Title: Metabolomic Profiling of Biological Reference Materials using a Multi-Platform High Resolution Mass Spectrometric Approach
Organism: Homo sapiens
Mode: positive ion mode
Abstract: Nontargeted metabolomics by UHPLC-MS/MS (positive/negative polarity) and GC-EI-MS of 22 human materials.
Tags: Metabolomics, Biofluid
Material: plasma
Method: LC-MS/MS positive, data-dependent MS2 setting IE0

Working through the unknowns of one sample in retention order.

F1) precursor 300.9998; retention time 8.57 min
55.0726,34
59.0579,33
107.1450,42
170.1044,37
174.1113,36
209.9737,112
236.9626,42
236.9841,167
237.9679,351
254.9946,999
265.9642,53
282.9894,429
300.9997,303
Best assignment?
Mass differences fit H2O to 282.9894, CH2O2 to 254.9946, CH2O2 + H2O to 236.9841.

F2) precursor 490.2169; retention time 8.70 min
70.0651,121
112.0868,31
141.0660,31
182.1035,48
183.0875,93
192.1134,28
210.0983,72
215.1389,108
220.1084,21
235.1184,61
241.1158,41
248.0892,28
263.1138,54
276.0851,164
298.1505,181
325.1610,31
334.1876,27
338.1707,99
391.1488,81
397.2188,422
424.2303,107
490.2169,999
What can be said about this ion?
By mass alone: 141.0660 C6H9N2O2+, 112.0868 C5H10N3+, 70.0651 C4H8N+.

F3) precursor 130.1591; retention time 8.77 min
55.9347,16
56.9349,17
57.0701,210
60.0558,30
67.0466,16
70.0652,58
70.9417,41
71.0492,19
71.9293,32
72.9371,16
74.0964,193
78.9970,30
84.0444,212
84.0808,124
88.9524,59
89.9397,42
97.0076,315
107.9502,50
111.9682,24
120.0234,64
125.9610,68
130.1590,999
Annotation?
Tentative composition C8H20N+.

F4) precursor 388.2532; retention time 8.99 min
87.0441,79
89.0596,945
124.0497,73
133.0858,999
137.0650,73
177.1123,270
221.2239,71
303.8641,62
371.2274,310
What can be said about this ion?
Likely Octaethylene glycol, OCCOCCOCCOCCOCCOCCOCCOCCO (C16H34O9, [M+NH4]+). (p = 0.90).
Chance of each structure for C16H34O9 [M+NH4]+: 90% Octaethylene glycol, OCCOCCOCCOCCOCCOCCOCCOCCO; 10% not listed
Peak formulas, by exact mass: 87.0441 C4H7O2+; 89.0596 C4H9O2+; 133.0858 C6H13O3+; 177.1123 C8H17O4+; 371.2274 C16H35O9+ loss of NH3

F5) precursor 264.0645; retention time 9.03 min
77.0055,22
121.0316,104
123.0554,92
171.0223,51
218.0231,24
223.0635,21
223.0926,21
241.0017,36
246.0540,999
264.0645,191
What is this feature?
Tentatively [1-(2-ethylsulfonylethyl)-5-nitroimidazol-2-yl]methanol, CCS(=O)(=O)CCn1c([N+](=O)[O-])cnc1CO (C8H13N3O5S, [M+H]+). (p = 0.51).
Chance of each structure for C8H13N3O5S [M+H]+: 51% [1-(2-ethylsulfonylethyl)-5-nitroimidazol-2-yl]methanol, CCS(=O)(=O)CCn1c([N+](=O)[O-])cnc1CO; 4% CCS(=O)(=O)CCn1cc([N+](=O)[O-])nc1CO (in silico); 45% not listed
Peak formulas, by exact mass: 121.0316 C4H9O2S+; 123.0554 C6H7N2O+; 171.0223 C6H7N2O2S+ loss of C2H7NO3; 246.0540 C8H12N3O4S+ loss of H2O; 264.0645 C8H14N3O5S+ precursor

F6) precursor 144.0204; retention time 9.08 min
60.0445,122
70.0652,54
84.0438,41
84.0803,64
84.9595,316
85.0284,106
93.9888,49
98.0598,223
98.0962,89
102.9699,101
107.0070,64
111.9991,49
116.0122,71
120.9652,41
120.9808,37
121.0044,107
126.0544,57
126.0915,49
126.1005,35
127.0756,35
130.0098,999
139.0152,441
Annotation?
Reads as magnesium adduct ion (MgC3H8N2OS+). (p = 0.55)

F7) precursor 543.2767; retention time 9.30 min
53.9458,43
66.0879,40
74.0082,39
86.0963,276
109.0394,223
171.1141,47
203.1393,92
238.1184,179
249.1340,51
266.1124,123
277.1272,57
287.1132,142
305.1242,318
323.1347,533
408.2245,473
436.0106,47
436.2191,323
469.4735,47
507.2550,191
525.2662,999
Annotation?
Mass differences fit H2O to 525.2662, 2 H2O to 507.2550. By mass alone: 109.0394 C5H5N2O+, 86.0963 C5H12N+. Ranked ion formulas (unconfirmed): C23H39N6O9+, score 0.37; C29H37F2N4O4+, score 0.11.

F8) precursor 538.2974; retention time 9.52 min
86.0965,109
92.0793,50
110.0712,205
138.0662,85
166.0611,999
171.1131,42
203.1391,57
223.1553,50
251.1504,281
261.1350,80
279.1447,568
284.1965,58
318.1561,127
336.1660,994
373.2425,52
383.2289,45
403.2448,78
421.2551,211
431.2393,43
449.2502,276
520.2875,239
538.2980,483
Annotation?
Ion C24H40N7O7+, likely [M+H]+ of C24H39N7O7; structure open. Likely class: Polypeptides. (p = 0.90).
Peak formulas, by exact mass: 86.0965 C5H12N+; 110.0712 C5H8N3+; 138.0662 C6H8N3O+; 166.0611 C7H8N3O2+; 171.1131 C8H15N2O2+; 203.1391 C9H19N2O3+; 223.1553 C11H19N4O+; 251.1504 C12H19N4O2+; 261.1350 C13H17N4O2+; 279.1447 C13H19N4O3+; 284.1965 C14H26N3O3+; 318.1561 C15H20N5O3+; 336.1660 C15H22N5O4+; 383.2289 C18H31N4O5+; 421.2551 C20H33N6O4+; 431.2393 C21H31N6O4+; 449.2502 C21H33N6O5+ loss of C3H7NO2; 520.2875 C24H38N7O6+ loss of H2O; 538.2980 C24H40N7O7+ precursor
